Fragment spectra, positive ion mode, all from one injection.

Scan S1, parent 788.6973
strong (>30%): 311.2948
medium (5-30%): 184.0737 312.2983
Likely formula C46H90O8 ([M+NH4]+, ion C46H94NO8+). Likely class: Glycerolipids. tR 6.8 min.
Chance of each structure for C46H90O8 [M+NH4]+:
  CCCCCCCCCCCCCCCCCC(=O)OCCOCCOCCOCCOCCOC(=O)CCCCCCCCCCCCCCCCC (0.45)
  other (0.55)
Peaks:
  m/z 184.0737 C9H12O4+•
  m/z 311.2948 C20H39O2+

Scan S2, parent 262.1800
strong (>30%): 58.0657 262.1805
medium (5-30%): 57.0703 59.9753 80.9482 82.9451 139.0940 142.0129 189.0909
Likely formula C16H23NO2 ([M+H]+, ion C16H24NO2+). tR 7.1 min.
Peaks:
  m/z 57.0703 C4H9+
  m/z 58.0657 C3H8N+
  m/z 189.0909 C12H13O2+
  m/z 262.1805 C16H24NO2+ (precursor)

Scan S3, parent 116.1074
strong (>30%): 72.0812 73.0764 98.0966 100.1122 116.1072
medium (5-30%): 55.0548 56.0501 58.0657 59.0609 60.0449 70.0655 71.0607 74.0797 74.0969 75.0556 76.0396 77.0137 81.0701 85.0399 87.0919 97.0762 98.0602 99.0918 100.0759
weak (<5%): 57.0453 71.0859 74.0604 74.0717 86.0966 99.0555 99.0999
The ion is C6H14NO+. tR 7.7 min.
Peaks:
  m/z 55.0548 C4H7+
  m/z 56.0501 C3H6N+
  m/z 58.0657 C3H8N+
  m/z 60.0449 C2H6NO+
  m/z 70.0655 C4H8N+
  m/z 71.0859 C5H11+
  m/z 72.0812 C4H10N+
  m/z 74.0604 C3H8NO+
  m/z 74.0969 C4H12N+
  m/z 81.0701 C6H9+
  m/z 86.0966 C5H12N+
  m/z 98.0966 C6H12N+
  m/z 100.0759 C5H10NO+
  m/z 116.1072 C6H14NO+ (precursor)

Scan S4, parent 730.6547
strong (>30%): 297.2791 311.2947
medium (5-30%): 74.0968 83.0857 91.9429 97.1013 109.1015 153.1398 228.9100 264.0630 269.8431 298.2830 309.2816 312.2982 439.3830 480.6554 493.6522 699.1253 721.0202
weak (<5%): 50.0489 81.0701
Small ions: 109.1015 C8H13+, 97.1013 C7H13+, 83.0857 C6H11+, 74.0968 C4H12N+. Formula candidates: C43H88NO7+ 0.20. tR 7.7 min.

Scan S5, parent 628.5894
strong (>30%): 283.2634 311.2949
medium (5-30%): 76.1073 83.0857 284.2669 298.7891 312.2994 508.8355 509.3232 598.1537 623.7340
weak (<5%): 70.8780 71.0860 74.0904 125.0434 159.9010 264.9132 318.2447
Formula candidates: C38H78NO5+ 0.77. If right, neutral C38H74O5, [M+NH4]+. Assuming C38H78NO5+: fragments: 311.2949 C20H39O2+, 283.2634 C18H35O2+, 83.0857 C6H11+, 71.0860 C5H11+. tR 7.8 min.

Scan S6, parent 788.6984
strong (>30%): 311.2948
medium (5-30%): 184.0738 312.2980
Likely formula C46H90O8 ([M+NH4]+, ion C46H94NO8+). Likely class: Glycerolipids. tR 8.3 min.
Chance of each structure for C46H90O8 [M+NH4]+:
  CCCCCCCCCCCCCCCCCC(=O)OCCOCCOCCOCCOCCOC(=O)CCCCCCCCCCCCCCCCC (0.27)
  other (0.73)
Peaks:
  m/z 184.0738 C9H12O4+•
  m/z 311.2948 C20H39O2+

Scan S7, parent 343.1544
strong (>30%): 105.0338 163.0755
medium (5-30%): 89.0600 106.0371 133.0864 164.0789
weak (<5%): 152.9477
Tentatively Di(propylene glycol) dibenzoate, CC(COCC(C)OC(=O)c1ccccc1)OC(=O)c1ccccc1 (C20H22O5, [M+H]+). Likely class: Benzene and substituted derivatives. tR 8.4 min.
Chance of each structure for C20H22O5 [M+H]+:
  Di(propylene glycol) dibenzoate, CC(COCC(C)OC(=O)c1ccccc1)OC(=O)c1ccccc1 (0.60)
  2-(2-benzoyloxypropoxy)propyl benzoate, CC(COC(=O)c1ccccc1)OCC(C)OC(=O)c1ccccc1 (0.11)
  3-(3-benzoyloxypropoxy)propyl benzoate, O=C(OCCCOCCCOC(=O)c1ccccc1)c1ccccc1 (0.10)
  2-(1-benzoyloxypropan-2-yloxy)propyl benzoate, CC(COC(=O)c1ccccc1)OC(C)COC(=O)c1ccccc1 (0.09)
  other (0.10)
Peaks:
  m/z 105.0338 C7H5O+
  m/z 163.0755 C10H11O2+

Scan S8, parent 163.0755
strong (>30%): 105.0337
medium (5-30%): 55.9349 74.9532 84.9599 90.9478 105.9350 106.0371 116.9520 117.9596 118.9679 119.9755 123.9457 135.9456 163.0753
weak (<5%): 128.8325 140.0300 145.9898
Ion formula probably C10H11O2+. Possibly formed in the source. tR 9.3 min.
Peaks:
  m/z 105.0337 C7H5O+
  m/z 163.0753 C10H11O2+ (precursor)

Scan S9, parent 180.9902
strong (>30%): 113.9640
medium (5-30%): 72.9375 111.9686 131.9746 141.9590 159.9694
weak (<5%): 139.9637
Reads as inorganic or metal-containing ion. tR 9.3 min.

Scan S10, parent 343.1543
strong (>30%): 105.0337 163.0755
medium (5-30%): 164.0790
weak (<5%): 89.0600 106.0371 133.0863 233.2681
Tentatively Di(propylene glycol) dibenzoate, CC(COCC(C)OC(=O)c1ccccc1)OC(=O)c1ccccc1 (C20H22O5, [M+H]+). Likely class: Benzene and substituted derivatives. tR 9.3 min.
Chance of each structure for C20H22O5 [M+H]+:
  Di(propylene glycol) dibenzoate, CC(COCC(C)OC(=O)c1ccccc1)OC(=O)c1ccccc1 (0.60)
  2-(2-benzoyloxypropoxy)propyl benzoate, CC(COC(=O)c1ccccc1)OCC(C)OC(=O)c1ccccc1 (0.11)
  3-(3-benzoyloxypropoxy)propyl benzoate, O=C(OCCCOCCCOC(=O)c1ccccc1)c1ccccc1 (0.10)
  2-(1-benzoyloxypropan-2-yloxy)propyl benzoate, CC(COC(=O)c1ccccc1)OC(C)COC(=O)c1ccccc1 (0.09)
  other (0.10)
Peaks:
  m/z 105.0337 C7H5O+
  m/z 163.0755 C10H11O2+

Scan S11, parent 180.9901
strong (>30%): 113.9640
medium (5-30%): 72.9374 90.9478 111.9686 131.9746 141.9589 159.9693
Reads as inorganic or metal-containing ion. tR 9.8 min.

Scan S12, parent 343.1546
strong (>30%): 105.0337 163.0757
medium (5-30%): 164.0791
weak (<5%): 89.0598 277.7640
Tentatively Di(propylene glycol) dibenzoate, CC(COCC(C)OC(=O)c1ccccc1)OC(=O)c1ccccc1 (C20H22O5, [M+H]+). Likely class: Benzene and substituted derivatives. tR 10.0 min.
Chance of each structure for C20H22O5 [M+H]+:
  Di(propylene glycol) dibenzoate, CC(COCC(C)OC(=O)c1ccccc1)OC(=O)c1ccccc1 (0.60)
  2-(2-benzoyloxypropoxy)propyl benzoate, CC(COC(=O)c1ccccc1)OCC(C)OC(=O)c1ccccc1 (0.11)
  3-(3-benzoyloxypropoxy)propyl benzoate, O=C(OCCCOCCCOC(=O)c1ccccc1)c1ccccc1 (0.10)
  2-(1-benzoyloxypropan-2-yloxy)propyl benzoate, CC(COC(=O)c1ccccc1)OC(C)COC(=O)c1ccccc1 (0.09)
  other (0.10)
Peaks:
  m/z 105.0337 C7H5O+
  m/z 163.0757 C10H11O2+

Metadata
Source: Homo sapiens
Mass spectrometer: Q Exactive
Study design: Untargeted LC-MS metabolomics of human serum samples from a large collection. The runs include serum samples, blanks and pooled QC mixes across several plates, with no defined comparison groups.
Material: serum
Title: U19 T1000 Serum Untargeted Metabolomics
